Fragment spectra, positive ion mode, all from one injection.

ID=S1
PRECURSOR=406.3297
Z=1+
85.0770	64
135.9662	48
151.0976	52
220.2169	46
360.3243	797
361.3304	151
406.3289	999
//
Tentative composition C23H45NNaO3+. A better scan would help confirm this. (p = 0.74). Observed at 7.3 min.
Fragment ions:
- 406.3289: precursor
- 360.3243: C22H43NNaO+
Possible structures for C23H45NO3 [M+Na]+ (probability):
- Serinolamide A, CCCCCCCCCCCCCC=CCCC(=O)N(C)C(CO)COC (17%)
- other (83%)

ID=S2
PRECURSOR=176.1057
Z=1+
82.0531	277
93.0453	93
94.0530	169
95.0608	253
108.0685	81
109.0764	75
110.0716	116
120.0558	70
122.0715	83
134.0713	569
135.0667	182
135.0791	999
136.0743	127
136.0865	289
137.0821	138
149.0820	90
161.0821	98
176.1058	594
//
By mass alone: 135.0667 C6H7N4+, 134.0713 C7H8N3+, 122.0715 C6H8N3+, 120.0558 C6H6N3+, 110.0716 C5H8N3+, 109.0764 C6H9N2+. Observed at 7.4 min.

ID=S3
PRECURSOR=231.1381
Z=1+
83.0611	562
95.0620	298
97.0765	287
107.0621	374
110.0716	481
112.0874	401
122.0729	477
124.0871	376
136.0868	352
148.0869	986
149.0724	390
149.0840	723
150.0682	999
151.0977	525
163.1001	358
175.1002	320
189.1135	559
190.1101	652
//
By mass alone: 124.0871 C6H10N3+, 112.0874 C5H10N3+, 110.0716 C5H8N3+, 97.0765 C5H9N2+, 83.0611 C4H7N2+. Possible markers: 110.0716 (histidine immonium). Observed at 7.4 min.

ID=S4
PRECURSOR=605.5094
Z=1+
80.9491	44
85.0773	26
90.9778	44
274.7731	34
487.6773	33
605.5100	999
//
Reads as inorganic or metal-containing ion. (p = 0.65). Observed at 7.4 min.

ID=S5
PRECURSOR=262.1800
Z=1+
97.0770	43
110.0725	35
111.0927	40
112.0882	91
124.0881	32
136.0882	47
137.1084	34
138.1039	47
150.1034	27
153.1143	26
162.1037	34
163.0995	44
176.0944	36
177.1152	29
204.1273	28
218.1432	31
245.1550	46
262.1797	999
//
Tentative composition C16H24NO2+. (p = 0.86). Observed at 7.4 min.
Fragment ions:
- 262.1797: precursor
- 245.1550: C16H21O2+
- 177.1152: C11H15NO+•
- 163.0995: C10H13NO+•
- 162.1037: C11H14O+•
- 136.0882: C9H12O+•

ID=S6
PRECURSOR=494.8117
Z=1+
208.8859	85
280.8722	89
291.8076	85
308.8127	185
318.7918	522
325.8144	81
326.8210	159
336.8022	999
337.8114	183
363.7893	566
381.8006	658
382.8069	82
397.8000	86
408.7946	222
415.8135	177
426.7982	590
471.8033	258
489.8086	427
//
Reads as inorganic or metal-containing ion. (p = 0.80). Observed at 7.4 min.

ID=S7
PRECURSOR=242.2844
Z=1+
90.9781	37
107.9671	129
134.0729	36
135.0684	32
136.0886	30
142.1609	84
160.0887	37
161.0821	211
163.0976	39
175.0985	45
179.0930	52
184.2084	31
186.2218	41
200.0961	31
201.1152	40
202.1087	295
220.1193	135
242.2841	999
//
Tentative composition C16H36N+. Observed at 7.4 min.

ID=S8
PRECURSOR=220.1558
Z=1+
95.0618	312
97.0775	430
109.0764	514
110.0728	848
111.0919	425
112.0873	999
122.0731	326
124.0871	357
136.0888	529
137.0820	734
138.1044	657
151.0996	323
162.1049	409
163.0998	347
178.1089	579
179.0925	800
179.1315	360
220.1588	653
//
Neutral losses: C3H6 to 178.1089. By mass alone: 124.0871 C6H10N3+, 112.0873 C5H10N3+, 111.0919 C6H11N2+, 109.0764 C6H9N2+. Observed at 7.4 min.

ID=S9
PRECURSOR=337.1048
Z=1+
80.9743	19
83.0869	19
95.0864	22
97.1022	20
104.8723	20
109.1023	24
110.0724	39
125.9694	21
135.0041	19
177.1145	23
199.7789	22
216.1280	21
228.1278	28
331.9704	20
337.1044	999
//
Tentative composition C18H18NaO5+. A better scan would help confirm this. Observed at 7.4 min.

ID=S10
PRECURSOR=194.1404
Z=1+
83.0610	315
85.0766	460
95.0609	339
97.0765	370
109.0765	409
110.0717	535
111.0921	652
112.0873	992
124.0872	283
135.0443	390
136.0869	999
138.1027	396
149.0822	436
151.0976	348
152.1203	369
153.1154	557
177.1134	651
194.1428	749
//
Neutral losses: NH3 to 177.1134, C2H7N to 149.0822. Candidate ion formulas, none certain: C9H16N5+ (score 0.76, explains 73%). If C9H16N5+: fragments: 151.0976 C7H11N4+, 149.0822 C7H9N4+, 138.1027 C7H12N3+, 136.0869 C7H10N3+, 124.0872 C6H10N3+, 112.0873 C5H10N3+, 111.0921 C6H11N2+, 110.0717 C5H8N3+, 109.0765 C6H9N2+, 97.0765 C5H9N2+, 95.0609 C5H7N2+, 85.0766 C4H9N2+, 83.0610 C4H7N2+. Observed at 7.4 min.

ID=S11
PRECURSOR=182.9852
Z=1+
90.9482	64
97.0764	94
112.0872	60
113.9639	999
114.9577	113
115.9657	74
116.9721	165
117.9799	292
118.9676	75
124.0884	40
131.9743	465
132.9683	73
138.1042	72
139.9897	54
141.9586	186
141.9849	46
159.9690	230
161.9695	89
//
Reads as inorganic or metal-containing ion. (p = 0.80). Observed at 7.4 min.

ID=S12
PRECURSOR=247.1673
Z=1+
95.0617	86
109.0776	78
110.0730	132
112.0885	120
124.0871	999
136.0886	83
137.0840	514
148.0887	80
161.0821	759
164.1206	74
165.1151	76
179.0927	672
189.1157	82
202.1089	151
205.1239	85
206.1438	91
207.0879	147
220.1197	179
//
Tentative composition C12H19N6+. This ion alone may not settle the call. (p = 0.59). Observed at 7.4 min.
Fragment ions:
- 202.1089: C10H12N5+
- 161.0821: C8H9N4+
- 124.0871: C6H10N3+

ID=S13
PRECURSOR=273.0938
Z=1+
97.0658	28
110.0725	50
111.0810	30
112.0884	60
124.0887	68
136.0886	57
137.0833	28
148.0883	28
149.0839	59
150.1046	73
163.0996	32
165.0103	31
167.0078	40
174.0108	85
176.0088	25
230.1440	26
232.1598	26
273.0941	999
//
By mass alone: 111.0810 C7H11O+. Observed at 7.4 min.

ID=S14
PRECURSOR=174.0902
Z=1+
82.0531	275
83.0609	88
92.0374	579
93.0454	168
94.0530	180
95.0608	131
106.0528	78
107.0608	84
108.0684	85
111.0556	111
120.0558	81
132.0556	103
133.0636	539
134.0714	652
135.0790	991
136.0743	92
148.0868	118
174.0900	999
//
By mass alone: 134.0714 C7H8N3+, 132.0556 C7H6N3+, 120.0558 C6H6N3+, 107.0608 C6H7N2+. Observed at 7.5 min.

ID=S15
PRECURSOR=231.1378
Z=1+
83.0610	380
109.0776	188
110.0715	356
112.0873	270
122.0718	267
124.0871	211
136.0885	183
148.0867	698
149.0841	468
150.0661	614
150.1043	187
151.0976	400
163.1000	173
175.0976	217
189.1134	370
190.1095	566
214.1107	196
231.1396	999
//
By mass alone: 124.0871 C6H10N3+, 112.0873 C5H10N3+, 110.0715 C5H8N3+, 83.0610 C4H7N2+. Possible markers: 110.0715 (histidine immonium). Observed at 7.5 min.

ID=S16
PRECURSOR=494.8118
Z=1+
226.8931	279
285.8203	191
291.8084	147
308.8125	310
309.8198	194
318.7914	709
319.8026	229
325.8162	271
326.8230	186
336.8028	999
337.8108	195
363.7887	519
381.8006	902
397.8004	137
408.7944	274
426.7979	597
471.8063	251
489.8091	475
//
Reads as inorganic or metal-containing ion. (p = 0.80). Observed at 7.5 min.

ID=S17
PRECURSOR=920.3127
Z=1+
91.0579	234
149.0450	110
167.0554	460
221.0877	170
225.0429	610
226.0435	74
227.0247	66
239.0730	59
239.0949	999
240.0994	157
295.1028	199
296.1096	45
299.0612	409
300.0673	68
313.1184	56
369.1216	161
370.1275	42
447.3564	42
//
Reads as siloxane background ion. (p = 0.95). Observed at 7.5 min.

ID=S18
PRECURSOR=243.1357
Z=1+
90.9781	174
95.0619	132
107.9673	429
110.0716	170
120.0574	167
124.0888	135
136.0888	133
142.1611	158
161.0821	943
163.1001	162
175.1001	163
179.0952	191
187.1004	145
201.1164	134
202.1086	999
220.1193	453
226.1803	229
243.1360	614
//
Ion formula C12H15N6+; adduct and structure open. This ion alone may not settle the call. Observed at 7.5 min.

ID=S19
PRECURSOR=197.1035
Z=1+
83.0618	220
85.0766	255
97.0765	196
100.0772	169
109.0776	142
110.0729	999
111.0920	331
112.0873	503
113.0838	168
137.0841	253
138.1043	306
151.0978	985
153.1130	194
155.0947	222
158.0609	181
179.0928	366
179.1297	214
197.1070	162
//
Likely formula C8H12N4O2 ([M+H]+, ion C8H13N4O2+). (p = 0.83). Observed at 7.5 min.
Fragment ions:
- 179.0928: C8H11N4O+
- 151.0978: C7H11N4+
- 112.0873: C5H10N3+
- 111.0920: C6H11N2+
- 97.0765: C5H9N2+
- 85.0766: C4H9N2+
Possible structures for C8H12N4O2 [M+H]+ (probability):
- 2-acetamido-3-(1H-imidazol-5-yl)propanamide, CC(=O)NC(Cc1cnc[nH]1)C(N)=O (9%)
- N-acetyl-2-amino-3-(1H-imidazol-5-yl)propanamide, CC(=O)NC(=O)C(N)Cc1cnc[nH]1 (6%)
- CC(=N)NC(Cc1cnc[nH]1)C(=O)O (in silico) (3%)
- other (82%)

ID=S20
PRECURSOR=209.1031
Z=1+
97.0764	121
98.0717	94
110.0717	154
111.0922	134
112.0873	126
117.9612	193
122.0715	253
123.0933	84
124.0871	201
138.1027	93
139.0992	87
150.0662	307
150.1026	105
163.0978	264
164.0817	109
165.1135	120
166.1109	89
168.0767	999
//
Tentative composition C9H13N4O2+. (p = 0.88). Observed at 7.5 min.
Fragment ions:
- 168.0767: C7H10N3O2+
- 165.1135: C8H13N4+
- 164.0817: C8H10N3O+
- 163.0978: C8H11N4+
- 150.1026: C8H12N3+
- 150.0662: C7H8N3O+
- 139.0992: C6H11N4+
- 138.1027: C7H12N3+
- 124.0871: C6H10N3+
- 122.0715: C6H8N3+
- 112.0873: C5H10N3+
- 111.0922: C6H11N2+
- 110.0717: C5H8N3+
- 98.0717: C4H8N3+
- 97.0764: C5H9N2+

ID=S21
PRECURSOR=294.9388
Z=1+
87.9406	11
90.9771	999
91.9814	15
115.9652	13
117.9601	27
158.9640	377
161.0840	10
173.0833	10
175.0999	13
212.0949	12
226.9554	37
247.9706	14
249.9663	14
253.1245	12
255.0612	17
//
Reads as inorganic or metal-containing ion. (p = 0.80). Observed at 7.5 min.

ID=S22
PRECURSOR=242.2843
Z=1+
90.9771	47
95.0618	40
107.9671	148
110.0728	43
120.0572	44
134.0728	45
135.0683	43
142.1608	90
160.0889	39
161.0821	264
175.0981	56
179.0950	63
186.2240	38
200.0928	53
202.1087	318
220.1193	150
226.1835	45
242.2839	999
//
Tentative composition C16H36N+. Observed at 7.5 min.

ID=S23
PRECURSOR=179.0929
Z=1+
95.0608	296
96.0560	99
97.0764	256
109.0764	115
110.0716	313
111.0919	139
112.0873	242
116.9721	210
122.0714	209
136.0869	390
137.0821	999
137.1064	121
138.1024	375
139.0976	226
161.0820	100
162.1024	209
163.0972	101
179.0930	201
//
Tentative composition C8H11N4O+. (p = 0.88). Observed at 7.5 min.
Fragment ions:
- 179.0930: precursor
- 161.0820: C8H9N4+
- 137.0821: C6H9N4+
- 136.0869: C7H10N3+
- 122.0714: C6H8N3+
- 112.0873: C5H10N3+
- 111.0919: C6H11N2+
- 110.0716: C5H8N3+
- 109.0764: C6H9N2+
- 97.0764: C5H9N2+
- 96.0560: C4H6N3+
- 95.0608: C5H7N2+

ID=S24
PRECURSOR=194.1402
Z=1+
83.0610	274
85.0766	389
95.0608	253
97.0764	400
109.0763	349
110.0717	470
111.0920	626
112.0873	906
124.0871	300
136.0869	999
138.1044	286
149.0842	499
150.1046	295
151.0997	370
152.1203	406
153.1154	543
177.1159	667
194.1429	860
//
By mass alone: 136.0869 C7H10N3+, 124.0871 C6H10N3+, 112.0873 C5H10N3+, 111.0920 C6H11N2+, 110.0717 C5H8N3+, 109.0763 C6H9N2+, 97.0764 C5H9N2+, 95.0608 C5H7N2+, 85.0766 C4H9N2+, 83.0610 C4H7N2+. Possible markers: 110.0717 (histidine immonium). Observed at 7.5 min.

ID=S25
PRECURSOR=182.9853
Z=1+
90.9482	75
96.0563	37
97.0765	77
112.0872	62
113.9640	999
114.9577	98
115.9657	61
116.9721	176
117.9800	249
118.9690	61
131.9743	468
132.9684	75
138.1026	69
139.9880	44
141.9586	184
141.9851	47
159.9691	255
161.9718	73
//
Reads as inorganic or metal-containing ion. (p = 0.80). Observed at 7.5 min.

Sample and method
Instrument: Q Exactive
Run type: blank
Project: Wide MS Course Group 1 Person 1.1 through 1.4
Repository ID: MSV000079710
